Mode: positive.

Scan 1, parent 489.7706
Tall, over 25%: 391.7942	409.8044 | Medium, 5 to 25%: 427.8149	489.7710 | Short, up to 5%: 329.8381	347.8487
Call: Likely inorganic or metal-containing ion. Retention 86 s.

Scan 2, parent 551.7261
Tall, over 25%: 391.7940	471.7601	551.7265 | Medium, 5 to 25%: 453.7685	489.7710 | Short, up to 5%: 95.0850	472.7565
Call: Likely inorganic or metal-containing ion. Retention 92 s.

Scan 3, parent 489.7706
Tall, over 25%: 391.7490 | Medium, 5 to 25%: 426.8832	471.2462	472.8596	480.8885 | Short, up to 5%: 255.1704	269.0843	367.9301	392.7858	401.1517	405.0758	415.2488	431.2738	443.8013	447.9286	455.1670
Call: Likely inorganic or metal-containing ion. This scan alone may not settle the call. Retention 76 s.

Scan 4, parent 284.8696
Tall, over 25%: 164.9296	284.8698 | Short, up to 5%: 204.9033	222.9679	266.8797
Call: Likely inorganic or metal-containing ion. Retention 105 s.

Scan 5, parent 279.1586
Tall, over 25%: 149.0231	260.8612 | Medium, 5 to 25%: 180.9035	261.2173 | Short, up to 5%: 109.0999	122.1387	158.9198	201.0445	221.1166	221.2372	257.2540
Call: Likely formula C16H22O4 ([M+H]+, ion C16H23O4+). Class: Benzene and substituted derivatives. Retention 89 s.
Assigned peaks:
- 221.1166: C13H17O3+ (loss of C3H6O)
- 149.0231: C8H5O3+ (loss of C8H18O)
Candidates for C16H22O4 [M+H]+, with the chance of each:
- 30% Dibutyl phthalate, CCCCOC(=O)c1ccccc1C(=O)OCCCC
- 11% MEHP, CCCCC(CC)COC(=O)c1ccccc1C(=O)O
- 10% Diisobutyl phthalate, CC(C)COC(=O)c1ccccc1C(=O)OCC(C)C
- 6% Octyl hydrogen phthalate, CCCCCCCCOC(=O)c1ccccc1C(=O)O
- 43% none of these

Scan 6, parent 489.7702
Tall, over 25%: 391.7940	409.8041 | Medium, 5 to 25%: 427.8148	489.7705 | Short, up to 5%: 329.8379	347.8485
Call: Likely inorganic or metal-containing ion. Retention 99 s.

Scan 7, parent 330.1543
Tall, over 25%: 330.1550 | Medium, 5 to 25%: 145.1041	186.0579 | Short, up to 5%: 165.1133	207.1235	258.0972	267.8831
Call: Candidate ion formulas, none certain: C16H28NO2S2+, score 0.84. If right, neutral C16H27NO2S2, [M+H]+. Under C16H28NO2S2+: main product ions: 258.0972 C12H20NOS2+, 207.1235 C10H23S2+, 186.0579 C8H12NO2S+, 145.1041 C8H17S+. Retention 69 s.

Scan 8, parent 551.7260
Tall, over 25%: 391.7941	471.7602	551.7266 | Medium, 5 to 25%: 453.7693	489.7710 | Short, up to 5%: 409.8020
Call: Likely inorganic or metal-containing ion. Retention 68 s.

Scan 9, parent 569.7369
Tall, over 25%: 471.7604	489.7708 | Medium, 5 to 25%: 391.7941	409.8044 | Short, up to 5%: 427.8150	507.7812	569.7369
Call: Likely inorganic or metal-containing ion. Retention 109 s.

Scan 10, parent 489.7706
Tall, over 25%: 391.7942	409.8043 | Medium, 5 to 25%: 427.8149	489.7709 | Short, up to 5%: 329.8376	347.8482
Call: Likely inorganic or metal-containing ion. Retention 75 s.

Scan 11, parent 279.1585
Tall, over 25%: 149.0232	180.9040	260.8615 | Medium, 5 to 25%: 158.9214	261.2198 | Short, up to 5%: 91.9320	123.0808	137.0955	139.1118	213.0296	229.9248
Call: Likely formula C16H22O4 ([M+H]+, ion C16H23O4+). Class: Benzene and substituted derivatives. Retention 77 s.
Assigned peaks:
- 149.0232: C8H5O3+ (loss of C8H18O)
- 139.1118: C9H15O+ (loss of C7H8O3)
- 137.0955: C9H13O+ (loss of C7H10O3)
- 123.0808: C8H11O+ (loss of C8H12O3)
Candidates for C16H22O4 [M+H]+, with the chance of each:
- 30% Dibutyl phthalate, CCCCOC(=O)c1ccccc1C(=O)OCCCC
- 11% MEHP, CCCCC(CC)COC(=O)c1ccccc1C(=O)O
- 10% Diisobutyl phthalate, CC(C)COC(=O)c1ccccc1C(=O)OCC(C)C
- 6% Octyl hydrogen phthalate, CCCCCCCCOC(=O)c1ccccc1C(=O)O
- 43% none of these

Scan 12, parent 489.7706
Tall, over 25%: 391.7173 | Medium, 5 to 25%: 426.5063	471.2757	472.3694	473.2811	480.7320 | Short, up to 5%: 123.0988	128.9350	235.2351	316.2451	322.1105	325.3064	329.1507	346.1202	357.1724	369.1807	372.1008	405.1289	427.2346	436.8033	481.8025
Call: Likely inorganic or metal-containing ion. This scan alone may not settle the call. Retention 87 s.

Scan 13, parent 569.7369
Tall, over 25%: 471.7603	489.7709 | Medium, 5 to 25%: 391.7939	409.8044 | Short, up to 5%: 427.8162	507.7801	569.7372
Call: Likely inorganic or metal-containing ion. Retention 85 s.

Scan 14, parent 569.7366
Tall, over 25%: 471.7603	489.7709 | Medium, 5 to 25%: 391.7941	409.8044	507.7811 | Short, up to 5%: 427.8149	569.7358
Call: Likely inorganic or metal-containing ion. Retention 97 s.

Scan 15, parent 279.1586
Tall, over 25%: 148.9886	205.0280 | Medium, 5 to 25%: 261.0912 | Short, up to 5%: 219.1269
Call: Tentative composition C16H23O4+. This scan alone may not settle the call. Some main peaks are unassigned, so the spectrum may be mixed. Retention 103 s.

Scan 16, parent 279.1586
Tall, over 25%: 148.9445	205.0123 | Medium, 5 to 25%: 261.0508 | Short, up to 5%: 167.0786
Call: Tentative composition C16H23O4+. This scan alone may not settle the call. Some main peaks are unassigned, so the spectrum may be mixed. Retention 91 s.

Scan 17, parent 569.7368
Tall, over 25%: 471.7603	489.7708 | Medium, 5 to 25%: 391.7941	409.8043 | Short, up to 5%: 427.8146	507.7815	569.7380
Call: Likely inorganic or metal-containing ion. Retention 73 s.

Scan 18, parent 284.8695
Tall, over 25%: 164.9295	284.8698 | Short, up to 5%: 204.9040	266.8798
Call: Likely inorganic or metal-containing ion. Retention 81 s.

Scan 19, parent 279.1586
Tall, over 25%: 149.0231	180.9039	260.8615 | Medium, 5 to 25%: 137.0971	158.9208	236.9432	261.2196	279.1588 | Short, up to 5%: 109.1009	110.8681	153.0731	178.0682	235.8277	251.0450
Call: Likely formula C16H22O4 ([M+H]+, ion C16H23O4+). Class: Benzene and substituted derivatives. This scan alone may not settle the call. Retention 101 s.
Assigned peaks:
- 279.1588: C16H23O4+ precursor
- 149.0231: C8H5O3+ (loss of C8H18O)
- 109.1009: C8H13+ (loss of C8H10O4)
Candidates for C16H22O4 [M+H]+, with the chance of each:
- 30% Dibutyl phthalate, CCCCOC(=O)c1ccccc1C(=O)OCCCC
- 6% Diisobutyl phthalate, CC(C)COC(=O)c1ccccc1C(=O)OCC(C)C
- 4% MEHP, CCCCC(CC)COC(=O)c1ccccc1C(=O)O
- 60% none of these

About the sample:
Sample origin: Homo sapiens
Instrument: LTQ Velos ETD
Material: cerebrospinal fluid
Clinical group: undiagnosed disease patient or family member
Method: lipidomics LC-MS/MS positive mode
Data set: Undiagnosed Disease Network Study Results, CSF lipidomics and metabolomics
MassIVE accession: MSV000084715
